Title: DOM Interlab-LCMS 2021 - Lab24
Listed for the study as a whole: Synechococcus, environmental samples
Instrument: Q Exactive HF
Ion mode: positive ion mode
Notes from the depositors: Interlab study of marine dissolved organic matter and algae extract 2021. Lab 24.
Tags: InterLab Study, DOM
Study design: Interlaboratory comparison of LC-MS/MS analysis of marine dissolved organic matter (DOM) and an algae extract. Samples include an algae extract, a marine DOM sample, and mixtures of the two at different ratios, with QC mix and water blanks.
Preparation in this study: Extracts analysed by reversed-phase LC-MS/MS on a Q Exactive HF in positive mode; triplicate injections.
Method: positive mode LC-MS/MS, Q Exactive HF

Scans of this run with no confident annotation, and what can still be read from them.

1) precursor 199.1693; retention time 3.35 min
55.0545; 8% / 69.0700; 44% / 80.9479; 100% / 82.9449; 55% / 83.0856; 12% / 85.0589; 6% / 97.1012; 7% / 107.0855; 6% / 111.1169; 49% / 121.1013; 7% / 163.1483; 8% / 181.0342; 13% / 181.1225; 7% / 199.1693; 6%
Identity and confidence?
Composition C12H23O2+; not identified further.

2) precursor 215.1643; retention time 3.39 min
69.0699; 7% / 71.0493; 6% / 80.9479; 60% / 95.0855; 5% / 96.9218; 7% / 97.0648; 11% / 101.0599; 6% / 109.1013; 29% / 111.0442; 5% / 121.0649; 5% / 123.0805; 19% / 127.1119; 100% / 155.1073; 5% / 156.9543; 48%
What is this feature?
Tentative composition C12H23O3+. (p = 0.59).
Peak assignments: m/z 155.1073 C9H15O2+; m/z 127.1119 C8H15O+; m/z 111.0442 C6H7O2+; m/z 109.1013 C8H13+; m/z 101.0599 C5H9O2+; m/z 97.0648 C6H9O+; m/z 95.0855 C7H11+; m/z 71.0493 C4H7O+; m/z 69.0699 C5H9+

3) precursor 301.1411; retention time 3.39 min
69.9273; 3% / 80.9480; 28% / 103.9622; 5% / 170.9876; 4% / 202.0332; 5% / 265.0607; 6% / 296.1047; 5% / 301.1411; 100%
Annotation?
Tentative composition C16H22NaO4+.

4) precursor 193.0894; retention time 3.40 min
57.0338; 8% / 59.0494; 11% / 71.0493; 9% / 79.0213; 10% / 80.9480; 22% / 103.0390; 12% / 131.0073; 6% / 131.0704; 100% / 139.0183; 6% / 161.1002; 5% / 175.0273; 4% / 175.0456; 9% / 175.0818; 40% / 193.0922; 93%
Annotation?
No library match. No formula scored well. By mass alone: 131.0704 C6H11O3+, 103.0390 C4H7O3+, 71.0493 C4H7O+, 59.0494 C3H7O+, 57.0338 C3H5O+.

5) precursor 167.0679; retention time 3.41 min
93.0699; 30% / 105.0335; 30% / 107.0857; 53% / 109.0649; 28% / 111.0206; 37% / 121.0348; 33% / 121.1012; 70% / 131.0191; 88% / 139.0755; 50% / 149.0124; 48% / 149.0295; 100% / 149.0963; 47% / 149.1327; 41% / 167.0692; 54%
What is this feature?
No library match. No formula scored well.

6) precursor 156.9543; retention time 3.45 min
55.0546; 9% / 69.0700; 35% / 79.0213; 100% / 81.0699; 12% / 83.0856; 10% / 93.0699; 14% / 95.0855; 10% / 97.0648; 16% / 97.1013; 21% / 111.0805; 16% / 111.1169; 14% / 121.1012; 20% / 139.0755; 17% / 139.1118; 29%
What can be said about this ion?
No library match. No formula scored well.

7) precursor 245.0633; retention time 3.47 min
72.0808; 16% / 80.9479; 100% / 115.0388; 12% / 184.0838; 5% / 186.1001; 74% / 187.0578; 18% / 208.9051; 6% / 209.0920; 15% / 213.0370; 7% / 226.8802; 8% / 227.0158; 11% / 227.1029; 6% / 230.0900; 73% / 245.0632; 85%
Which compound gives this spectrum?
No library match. No formula scored well. By mass alone: 115.0388 C5H7O3+.

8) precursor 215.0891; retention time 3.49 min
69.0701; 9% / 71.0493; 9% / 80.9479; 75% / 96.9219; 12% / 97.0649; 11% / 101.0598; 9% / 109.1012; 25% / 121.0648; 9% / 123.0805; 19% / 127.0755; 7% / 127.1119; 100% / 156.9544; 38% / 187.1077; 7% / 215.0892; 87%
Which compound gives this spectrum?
Tentative composition C8H16NaO5+. This spectrum alone may not be enough to confirm it. (p = 0.74).
Peak assignments: m/z 215.0892 C8H16NaO5+ precursor; m/z 127.0755 C7H11O2+; m/z 123.0805 C8H11O+; m/z 121.0648 C8H9O+; m/z 101.0598 C5H9O2+; m/z 97.0649 C6H9O+; m/z 71.0493 C4H7O+; m/z 69.0701 C5H9+

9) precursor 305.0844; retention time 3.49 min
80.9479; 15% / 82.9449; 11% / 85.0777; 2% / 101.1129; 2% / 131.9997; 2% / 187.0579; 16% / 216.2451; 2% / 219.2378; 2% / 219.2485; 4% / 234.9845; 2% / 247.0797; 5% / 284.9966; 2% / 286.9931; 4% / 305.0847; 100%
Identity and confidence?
Ion C10H18NaO9+, likely [M+Na]+ of C10H18O9; structure open.

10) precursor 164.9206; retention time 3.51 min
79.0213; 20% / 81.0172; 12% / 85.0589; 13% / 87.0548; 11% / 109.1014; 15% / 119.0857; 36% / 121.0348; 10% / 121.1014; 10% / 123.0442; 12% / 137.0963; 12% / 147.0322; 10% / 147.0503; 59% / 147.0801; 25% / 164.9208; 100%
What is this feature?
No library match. No formula scored well.

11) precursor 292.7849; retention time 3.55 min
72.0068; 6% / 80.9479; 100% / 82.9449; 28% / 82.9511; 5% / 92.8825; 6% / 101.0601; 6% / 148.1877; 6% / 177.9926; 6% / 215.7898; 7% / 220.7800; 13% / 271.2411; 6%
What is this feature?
Reads as inorganic or metal-containing ion. (p = 0.80)

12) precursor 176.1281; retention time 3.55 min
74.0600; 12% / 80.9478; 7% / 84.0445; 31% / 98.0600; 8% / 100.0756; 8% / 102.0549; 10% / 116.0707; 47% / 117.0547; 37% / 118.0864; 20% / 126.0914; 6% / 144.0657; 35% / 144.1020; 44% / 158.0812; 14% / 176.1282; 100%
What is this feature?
Ion C8H18NO3+, likely [M+H]+ of C8H17NO3; structure open. (p = 0.86).
Peak assignments: m/z 176.1282 C8H18NO3+ precursor; m/z 144.1020 C7H14NO2+; m/z 126.0914 C7H12NO+; m/z 118.0864 C5H12NO2+; m/z 117.0547 C5H9O3+; m/z 116.0707 C5H10NO2+; m/z 102.0549 C4H8NO2+; m/z 100.0756 C5H10NO+; m/z 98.0600 C5H8NO+; m/z 84.0445 C4H6NO+; m/z 74.0600 C3H8NO+

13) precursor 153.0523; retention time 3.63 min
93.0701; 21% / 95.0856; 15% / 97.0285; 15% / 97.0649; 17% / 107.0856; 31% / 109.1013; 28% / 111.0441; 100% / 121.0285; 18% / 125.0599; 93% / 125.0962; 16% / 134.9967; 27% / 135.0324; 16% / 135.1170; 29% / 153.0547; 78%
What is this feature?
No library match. No formula scored well. By mass alone: 111.0441 C6H7O2+, 97.0649 C6H9O+, 97.0285 C5H5O2+.

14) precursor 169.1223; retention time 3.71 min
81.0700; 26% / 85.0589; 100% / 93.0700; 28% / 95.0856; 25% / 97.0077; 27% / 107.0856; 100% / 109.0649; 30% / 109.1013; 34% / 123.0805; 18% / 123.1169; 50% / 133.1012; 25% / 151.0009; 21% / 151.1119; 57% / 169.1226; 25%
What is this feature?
Ion C10H17O2+, likely [M+H]+ of C10H16O2; structure open. (p = 0.95).
Peak assignments: m/z 169.1226 C10H17O2+ precursor; m/z 151.1119 C10H15O+; m/z 133.1012 C10H13+; m/z 123.1169 C9H15+; m/z 123.0805 C8H11O+; m/z 109.1013 C8H13+; m/z 109.0649 C7H9O+; m/z 107.0856 C8H11+; m/z 95.0856 C7H11+; m/z 93.0700 C7H9+; m/z 81.0700 C6H9+

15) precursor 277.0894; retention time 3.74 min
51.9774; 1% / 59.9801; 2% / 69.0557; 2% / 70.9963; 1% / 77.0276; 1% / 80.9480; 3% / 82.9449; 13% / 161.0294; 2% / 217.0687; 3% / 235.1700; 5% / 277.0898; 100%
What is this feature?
Composition C9H18NaO8+; not identified further. This ion alone may not settle the call.

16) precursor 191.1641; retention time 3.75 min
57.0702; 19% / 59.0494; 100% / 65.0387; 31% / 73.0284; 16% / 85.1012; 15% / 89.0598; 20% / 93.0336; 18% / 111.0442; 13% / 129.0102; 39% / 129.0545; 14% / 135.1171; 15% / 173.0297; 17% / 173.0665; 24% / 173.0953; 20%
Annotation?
Ion C10H23O3+, likely [M+H]+ of C10H22O3; structure open.

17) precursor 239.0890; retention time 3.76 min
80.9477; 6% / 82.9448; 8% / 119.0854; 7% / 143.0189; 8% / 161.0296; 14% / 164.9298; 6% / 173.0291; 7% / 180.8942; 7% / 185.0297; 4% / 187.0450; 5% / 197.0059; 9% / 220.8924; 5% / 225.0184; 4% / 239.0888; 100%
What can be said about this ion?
Tentative composition C10H16NaO5+. This ion alone may not settle the call.

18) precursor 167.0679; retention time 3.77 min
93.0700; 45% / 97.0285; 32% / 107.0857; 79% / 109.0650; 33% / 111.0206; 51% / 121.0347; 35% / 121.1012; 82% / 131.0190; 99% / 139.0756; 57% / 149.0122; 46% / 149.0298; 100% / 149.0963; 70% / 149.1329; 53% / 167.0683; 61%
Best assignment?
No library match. No formula scored well. By mass alone: 97.0285 C5H5O2+.

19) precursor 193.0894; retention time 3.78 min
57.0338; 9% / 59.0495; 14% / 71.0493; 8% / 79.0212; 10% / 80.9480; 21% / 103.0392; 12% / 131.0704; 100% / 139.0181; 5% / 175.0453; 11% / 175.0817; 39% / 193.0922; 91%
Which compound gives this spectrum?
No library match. No formula scored well. By mass alone: 131.0704 C6H11O3+, 103.0392 C4H7O3+, 71.0493 C4H7O+, 59.0495 C3H7O+, 57.0338 C3H5O+.

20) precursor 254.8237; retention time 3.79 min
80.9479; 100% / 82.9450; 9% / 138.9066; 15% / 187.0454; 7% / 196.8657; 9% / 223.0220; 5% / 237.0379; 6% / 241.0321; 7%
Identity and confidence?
Reads as inorganic or metal-containing ion. (p = 0.80)

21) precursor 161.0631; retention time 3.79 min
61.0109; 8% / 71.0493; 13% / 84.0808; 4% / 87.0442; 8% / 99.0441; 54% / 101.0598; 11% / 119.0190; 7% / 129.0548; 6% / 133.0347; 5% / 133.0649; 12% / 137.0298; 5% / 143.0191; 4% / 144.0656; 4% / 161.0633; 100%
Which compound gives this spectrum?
Tentative composition C7H13O2S+. This spectrum alone may not be enough to confirm it. (p = 0.70).
Peak assignments: m/z 161.0633 C7H13O2S+ precursor; m/z 101.0598 C5H9O2+; m/z 99.0441 C5H7O2+; m/z 87.0442 C4H7O2+; m/z 71.0493 C4H7O+; m/z 61.0109 C2H5S+

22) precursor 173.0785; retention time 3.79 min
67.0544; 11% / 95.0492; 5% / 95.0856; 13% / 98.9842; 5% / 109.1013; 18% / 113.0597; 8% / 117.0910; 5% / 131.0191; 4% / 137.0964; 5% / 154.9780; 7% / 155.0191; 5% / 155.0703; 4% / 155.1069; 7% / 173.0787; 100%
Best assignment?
Ion C6H14NaO4+, likely [M+Na]+ of C6H14O4; structure open.

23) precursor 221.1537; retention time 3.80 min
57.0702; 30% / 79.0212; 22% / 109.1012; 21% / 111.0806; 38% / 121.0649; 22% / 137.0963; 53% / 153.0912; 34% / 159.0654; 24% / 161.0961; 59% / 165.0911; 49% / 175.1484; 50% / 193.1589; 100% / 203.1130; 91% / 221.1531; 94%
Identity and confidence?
Ion C14H21O2+, likely [M+H]+ of C14H20O2; structure open. (p = 0.78).
Peak assignments: m/z 221.1531 C14H21O2+ precursor; m/z 193.1589 C13H21O+; m/z 175.1484 C13H19+; m/z 165.0911 C10H13O2+; m/z 161.0961 C11H13O+; m/z 153.0912 C9H13O2+; m/z 137.0963 C9H13O+; m/z 121.0649 C8H9O+; m/z 111.0806 C7H11O+; m/z 109.1012 C8H13+; m/z 57.0702 C4H9+
Chance of each structure for C14H20O2 [M+H]+: 2,6-Di-tert-butyl-1,4-benzoquinone, CC(C)(C)C1=CC(=O)C=C(C(C)(C)C)C1=O: 0.06; 3,5-Di-tert-butyl-o-benzoquinone, CC(C)(C)C1=CC(=O)C(=O)C(C(C)(C)C)=C1: 0.06; none of these: 0.88

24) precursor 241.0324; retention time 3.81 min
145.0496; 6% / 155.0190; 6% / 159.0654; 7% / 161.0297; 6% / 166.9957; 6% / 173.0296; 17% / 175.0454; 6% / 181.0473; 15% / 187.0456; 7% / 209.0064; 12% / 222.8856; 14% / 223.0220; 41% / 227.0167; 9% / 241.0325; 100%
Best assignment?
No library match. No formula scored well. Neutral losses: H2O to 223.0220, CH4O to 209.0064. By mass alone: 145.0496 C6H9O4+.

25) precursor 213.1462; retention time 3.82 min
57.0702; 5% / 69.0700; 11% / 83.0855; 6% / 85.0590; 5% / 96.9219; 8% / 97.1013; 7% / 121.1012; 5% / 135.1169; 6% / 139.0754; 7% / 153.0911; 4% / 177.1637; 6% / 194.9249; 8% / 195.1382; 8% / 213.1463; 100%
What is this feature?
Composition C10H22NaO3+; not identified further. This ion alone may not settle the call.

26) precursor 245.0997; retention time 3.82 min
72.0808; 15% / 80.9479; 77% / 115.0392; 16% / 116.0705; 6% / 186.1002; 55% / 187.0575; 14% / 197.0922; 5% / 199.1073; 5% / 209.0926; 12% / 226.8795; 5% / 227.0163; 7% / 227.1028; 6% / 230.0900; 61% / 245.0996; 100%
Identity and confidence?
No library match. No formula scored well. By mass alone: 116.0705 C5H10NO2+, 72.0808 C4H10N+.

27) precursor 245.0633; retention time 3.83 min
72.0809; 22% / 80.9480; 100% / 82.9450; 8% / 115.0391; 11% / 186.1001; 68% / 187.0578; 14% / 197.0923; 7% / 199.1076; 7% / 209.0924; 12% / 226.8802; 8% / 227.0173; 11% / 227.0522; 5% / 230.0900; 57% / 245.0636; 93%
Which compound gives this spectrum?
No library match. No formula scored well. By mass alone: 115.0391 C5H7O3+.

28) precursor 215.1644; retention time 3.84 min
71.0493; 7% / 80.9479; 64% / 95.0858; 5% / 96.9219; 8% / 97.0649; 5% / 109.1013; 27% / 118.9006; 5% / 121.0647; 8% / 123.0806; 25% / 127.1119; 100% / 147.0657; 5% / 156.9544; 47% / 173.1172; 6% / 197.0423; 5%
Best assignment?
Tentative composition C12H23O3+.

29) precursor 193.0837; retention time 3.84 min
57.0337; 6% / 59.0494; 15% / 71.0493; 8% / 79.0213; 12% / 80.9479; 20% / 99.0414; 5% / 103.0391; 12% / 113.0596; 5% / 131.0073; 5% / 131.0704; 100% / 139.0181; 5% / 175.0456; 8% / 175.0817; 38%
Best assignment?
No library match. No formula scored well. By mass alone: 131.0704 C6H11O3+, 103.0391 C4H7O3+, 71.0493 C4H7O+, 59.0494 C3H7O+, 57.0337 C3H5O+.
